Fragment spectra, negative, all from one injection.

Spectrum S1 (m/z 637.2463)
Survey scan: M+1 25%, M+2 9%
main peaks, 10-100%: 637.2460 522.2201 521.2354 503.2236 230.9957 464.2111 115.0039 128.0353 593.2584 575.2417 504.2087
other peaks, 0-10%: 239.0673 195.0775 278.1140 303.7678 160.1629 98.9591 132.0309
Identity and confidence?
No confident formula. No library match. It comes off at 188 s. Collision energy 30.

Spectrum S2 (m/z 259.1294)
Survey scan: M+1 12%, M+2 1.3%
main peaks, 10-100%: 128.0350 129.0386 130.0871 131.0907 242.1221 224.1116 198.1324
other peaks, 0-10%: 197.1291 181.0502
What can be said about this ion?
C11H19N2O5-; most likely C11H20N2O5 as [M-H]-. No structure assigned. Some main peaks are unassigned, so the spectrum may be mixed. It comes off at 189 s. Collision energy 30.

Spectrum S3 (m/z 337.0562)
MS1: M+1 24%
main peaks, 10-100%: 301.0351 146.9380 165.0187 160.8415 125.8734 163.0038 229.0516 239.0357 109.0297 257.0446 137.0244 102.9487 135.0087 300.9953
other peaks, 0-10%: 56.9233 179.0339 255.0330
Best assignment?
Best ion formula, uncertain: C15H13O9-. A better scan would help confirm this. It comes off at 183 s. Collision energy 30.
Annotated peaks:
- 109.0297 C6H5O2-
- 137.0244 C7H5O3-
- 165.0187 C8H5O4-
- 179.0339 C9H7O4-
- 257.0446 C14H9O5- loss of CH4O4
- 301.0351 C15H9O7- loss of 2 H2O

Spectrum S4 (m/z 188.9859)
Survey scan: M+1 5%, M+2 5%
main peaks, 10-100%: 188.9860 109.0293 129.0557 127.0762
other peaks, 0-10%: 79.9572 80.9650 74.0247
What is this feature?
Tentatively Pyrocatechol sulfate, O=S(=O)(O)Oc1ccccc1O (C6H6O5S, [M-H]-). It comes off at 187 s. Collision energy 30.
Annotated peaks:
- 80.9650 HO3S-
- 109.0293 C6H5O2- loss of SO3
- 188.9860 C6H5O5S- (precursor)
Chance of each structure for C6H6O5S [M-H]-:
- Pyrocatechol sulfate, O=S(=O)(O)Oc1ccccc1O 0.56
- 1-hydroxy-4-oxocyclohexa-2,5-diene-1-sulfonic acid, O=C1C=CC(O)(S(=O)(=O)O)C=C1 0.05
- Quinol sulfate, O=S(=O)(O)Oc1ccc(O)cc1 0.04
- 2,6-dioxocyclohex-3-ene-1-sulfonic acid, O=C1C=CCC(=O)C1S(=O)(=O)O 0.04
- something else 0.31

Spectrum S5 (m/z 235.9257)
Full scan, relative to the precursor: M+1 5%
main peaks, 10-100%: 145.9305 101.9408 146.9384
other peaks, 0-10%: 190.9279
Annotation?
Reads as inorganic or metal-containing ion. It comes off at 184 s. Collision energy 30.

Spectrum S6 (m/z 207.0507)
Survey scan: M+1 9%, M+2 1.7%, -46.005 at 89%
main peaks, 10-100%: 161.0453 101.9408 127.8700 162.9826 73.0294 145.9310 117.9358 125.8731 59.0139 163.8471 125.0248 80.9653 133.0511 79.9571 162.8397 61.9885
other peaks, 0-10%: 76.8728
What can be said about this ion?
The ion is C7H11O7-. Some main peaks are unassigned, so the spectrum may be mixed. It comes off at 182 s. Collision energy 30.

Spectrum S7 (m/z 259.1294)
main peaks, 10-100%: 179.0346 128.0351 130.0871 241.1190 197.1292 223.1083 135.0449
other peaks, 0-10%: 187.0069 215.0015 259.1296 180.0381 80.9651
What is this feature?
The ion is C11H19N2O5-. Class: Carboxylic acids and derivatives. The spectrum may be mixed. It comes off at 194 s. Collision energy 30.
Annotated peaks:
- 128.0351 C5H6NO3-
- 130.0871 C6H12NO2-
- 135.0449 C8H7O2-
- 197.1292 C10H17N2O2- loss of CH2O3
- 223.1083 C11H15N2O3- loss of 2 H2O
- 241.1190 C11H17N2O4- loss of H2O
- 259.1296 C11H19N2O5- (precursor)

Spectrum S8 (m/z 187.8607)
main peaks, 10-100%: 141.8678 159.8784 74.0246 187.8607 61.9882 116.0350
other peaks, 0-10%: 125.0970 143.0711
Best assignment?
Reads as inorganic or metal-containing ion. It comes off at 184 s. Collision energy 30.

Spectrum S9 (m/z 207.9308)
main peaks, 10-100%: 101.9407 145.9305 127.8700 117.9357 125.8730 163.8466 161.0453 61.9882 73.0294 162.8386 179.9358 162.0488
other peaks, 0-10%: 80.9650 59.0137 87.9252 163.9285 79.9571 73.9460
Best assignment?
Reads as inorganic or metal-containing ion. The spectrum may be mixed. It comes off at 183 s. Collision energy 30.

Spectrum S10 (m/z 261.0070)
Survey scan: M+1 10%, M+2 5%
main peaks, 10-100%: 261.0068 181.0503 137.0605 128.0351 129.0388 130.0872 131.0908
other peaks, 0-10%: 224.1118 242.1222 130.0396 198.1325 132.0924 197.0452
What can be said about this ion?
[M-H]- of C9H10O7S; a weak lead is Dihydro caffeic acid 3-O-sulfate, O=C(O)CCc1ccc(O)c(OS(=O)(=O)O)c1 or something close to it. It comes off at 184 s. Collision energy 30.

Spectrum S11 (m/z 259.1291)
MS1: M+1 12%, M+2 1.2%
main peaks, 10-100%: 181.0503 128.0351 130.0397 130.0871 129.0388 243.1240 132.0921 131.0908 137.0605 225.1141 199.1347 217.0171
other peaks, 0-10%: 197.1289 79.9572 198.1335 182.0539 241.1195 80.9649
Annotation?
C11H19N2O5-; most likely C11H20N2O5 as [M-H]-. No structure assigned. It comes off at 190 s. Collision energy 30.

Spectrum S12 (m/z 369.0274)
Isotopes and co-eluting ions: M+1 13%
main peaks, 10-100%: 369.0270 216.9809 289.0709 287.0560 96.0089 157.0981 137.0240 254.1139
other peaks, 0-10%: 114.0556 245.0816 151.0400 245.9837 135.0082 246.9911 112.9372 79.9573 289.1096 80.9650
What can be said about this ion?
[M-H]- of C15H14O9S; a weak lead is Catechin 3'-sulfate, O=S(=O)(O)Oc1cc(C2Oc3cc(O)cc(O)c3CC2O)ccc1O or something close to it. Class: Flavonoids. A better scan would help confirm this. It comes off at 195 s. Collision energy 30.
Annotated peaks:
- 80.9650 HO3S-
- 137.0240 C7H5O3-
- 151.0400 C8H7O3-
- 216.9809 C7H5O6S-
- 245.0816 C14H13O4-
- 245.9837 C8H6O7S-•
- 246.9911 C8H7O7S-
- 287.0560 C15H11O6- loss of H2O3S
- 289.0709 C15H13O6- loss of SO3
- 369.0270 C15H13O9S- (precursor)

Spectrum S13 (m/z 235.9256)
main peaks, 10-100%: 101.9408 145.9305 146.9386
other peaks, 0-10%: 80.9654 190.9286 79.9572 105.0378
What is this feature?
Reads as inorganic or metal-containing ion. It comes off at 192 s. Collision energy 30.

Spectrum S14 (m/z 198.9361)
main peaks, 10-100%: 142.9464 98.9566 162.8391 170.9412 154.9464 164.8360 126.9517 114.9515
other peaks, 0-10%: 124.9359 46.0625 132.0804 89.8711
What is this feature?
Reads as inorganic or metal-containing ion. It comes off at 182 s. Collision energy 30.

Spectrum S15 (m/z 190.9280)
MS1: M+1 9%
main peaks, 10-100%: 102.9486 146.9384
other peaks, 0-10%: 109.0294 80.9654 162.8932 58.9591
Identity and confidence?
Reads as inorganic or metal-containing ion. It comes off at 191 s. Collision energy 30.

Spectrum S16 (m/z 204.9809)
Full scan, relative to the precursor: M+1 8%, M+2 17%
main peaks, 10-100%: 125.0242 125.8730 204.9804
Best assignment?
C6H5O6S-; most likely C6H6O6S as [M-H]-. No structure assigned. It comes off at 182 s. Collision energy 30.
Annotated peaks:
- 125.0242 C6H5O3- loss of SO3
- 204.9804 C6H5O6S- (precursor)

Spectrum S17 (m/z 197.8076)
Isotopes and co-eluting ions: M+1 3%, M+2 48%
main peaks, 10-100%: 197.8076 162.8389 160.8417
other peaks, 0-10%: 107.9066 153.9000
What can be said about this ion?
Reads as inorganic or metal-containing ion. A better scan would help confirm this. It comes off at 184 s. Collision energy 30.

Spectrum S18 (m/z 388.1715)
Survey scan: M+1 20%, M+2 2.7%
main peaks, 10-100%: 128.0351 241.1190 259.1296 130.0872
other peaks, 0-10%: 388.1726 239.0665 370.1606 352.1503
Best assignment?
[M-H]- of C16H27N3O8; a weak lead is CC(C)CC(NC(=O)CCC(N)C(=O)O)C(=O)NC(CCC(=O)O)C(=O)O or something close to it. Class: Carboxylic acids and derivatives. It comes off at 194 s. Collision energy 30.
Annotated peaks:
- 128.0351 C5H6NO3-
- 130.0872 C6H12NO2-
- 239.0665 C10H11N2O5-
- 241.1190 C11H17N2O4-
- 259.1296 C11H19N2O5-
- 352.1503 C16H22N3O6- loss of 2 H2O
- 370.1606 C16H24N3O7- loss of H2O
- 388.1726 C16H26N3O8- (precursor)

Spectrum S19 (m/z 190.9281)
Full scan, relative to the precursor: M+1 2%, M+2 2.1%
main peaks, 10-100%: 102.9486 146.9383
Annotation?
Reads as inorganic or metal-containing ion. It comes off at 182 s. Collision energy 30.

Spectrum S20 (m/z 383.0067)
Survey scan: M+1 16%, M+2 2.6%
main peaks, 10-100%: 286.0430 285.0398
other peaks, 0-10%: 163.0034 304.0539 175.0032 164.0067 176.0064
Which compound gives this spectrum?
The ion is C15H11O10S-. A better scan would help confirm this. Some main peaks are unassigned, so the spectrum may be mixed. It comes off at 189 s. Collision energy 30.

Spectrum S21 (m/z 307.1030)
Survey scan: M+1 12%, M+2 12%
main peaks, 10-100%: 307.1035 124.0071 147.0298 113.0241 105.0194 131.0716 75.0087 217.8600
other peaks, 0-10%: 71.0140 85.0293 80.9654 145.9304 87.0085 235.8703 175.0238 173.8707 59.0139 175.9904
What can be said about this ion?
Best ion formula, uncertain: C12H19O9-. A better scan would help confirm this. It comes off at 184 s. Collision energy 30.
Annotated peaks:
- 59.0139 C2H3O2-
- 71.0140 C3H3O2-
- 75.0087 C2H3O3-
- 85.0293 C4H5O2-
- 87.0085 C3H3O3-
- 105.0194 C3H5O4-
- 113.0241 C5H5O3-
- 131.0716 C6H11O3-
- 147.0298 C5H7O5-
- 175.0238 C6H7O6-
- 307.1035 C12H19O9- (precursor)

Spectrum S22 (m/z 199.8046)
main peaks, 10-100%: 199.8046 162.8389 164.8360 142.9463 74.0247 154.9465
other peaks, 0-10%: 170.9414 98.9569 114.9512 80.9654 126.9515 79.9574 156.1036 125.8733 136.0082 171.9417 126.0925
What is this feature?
Reads as inorganic or metal-containing ion. It comes off at 182 s. Collision energy 30.

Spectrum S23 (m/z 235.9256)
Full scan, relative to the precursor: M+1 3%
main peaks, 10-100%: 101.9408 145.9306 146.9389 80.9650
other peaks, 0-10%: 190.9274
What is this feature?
Reads as inorganic or metal-containing ion. It comes off at 196 s. Collision energy 30.

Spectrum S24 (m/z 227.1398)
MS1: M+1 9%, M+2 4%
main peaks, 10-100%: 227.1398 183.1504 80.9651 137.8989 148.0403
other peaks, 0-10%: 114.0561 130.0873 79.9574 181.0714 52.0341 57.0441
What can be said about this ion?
The ion is C11H19N2O3-. A better scan would help confirm this. It comes off at 183 s. Collision energy 30.

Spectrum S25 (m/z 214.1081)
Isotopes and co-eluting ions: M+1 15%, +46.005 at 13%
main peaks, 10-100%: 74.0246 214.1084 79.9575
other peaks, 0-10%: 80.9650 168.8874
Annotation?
C10H16NO4-; most likely C10H17NO4 as [M-H]-. No structure assigned. A better scan would help confirm this. It comes off at 196 s. Collision energy 30.
Annotated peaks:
- 74.0246 C2H4NO2-
- 214.1084 C10H16NO4- (precursor)

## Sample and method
Organism: Mus musculus
Mass spectrometer: Thermo Orbitrap Exploris 120
Preparation in this study: Ileal contents extracted with 80% methanol-water by vortex and ultrasonication at low temperature; ACQUITY UPLC HSS T3 column; Thermo Orbitrap Exploris 120, DDA, positive and negative HESI modes; QC injected periodically.
Sample metadata: strain: C57BL/6J; extract: 80% methanol-water; material: ileal contents; dose: 0 mg/kg; treatment: saline control (gavage); time: 8 weeks
Dataset: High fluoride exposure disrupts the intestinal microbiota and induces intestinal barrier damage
